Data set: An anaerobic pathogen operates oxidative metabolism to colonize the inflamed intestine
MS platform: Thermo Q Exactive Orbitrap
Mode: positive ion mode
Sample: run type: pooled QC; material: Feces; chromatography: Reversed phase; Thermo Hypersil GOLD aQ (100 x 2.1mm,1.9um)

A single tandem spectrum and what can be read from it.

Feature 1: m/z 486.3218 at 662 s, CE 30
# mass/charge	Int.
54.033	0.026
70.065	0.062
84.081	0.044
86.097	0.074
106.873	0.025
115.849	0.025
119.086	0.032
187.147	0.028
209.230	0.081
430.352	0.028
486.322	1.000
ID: Best ion formula, uncertain: C29H44NO5+. This scan alone may not settle the call.
Possible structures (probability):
  Cc1ccc(C(C)(C)c2ccc(OCC(O)COCCOCCOC[N+]3(C)CCCC3)cc2)cc1 as [M]+: 0.17
  COC1(OOC2CCC(c3ccccc3OCCN3CCOCC3)CC2)C2CC3CC(C2)CC1C3 as [M+H]+: 0.03
  none of these: 0.80
Fragment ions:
  486.322: C29H44NO5+ precursor
  119.086: C9H11+
  86.097: C5H12N+
  84.081: C5H10N+
  70.065: C4H8N+
  54.033: C3H4N+
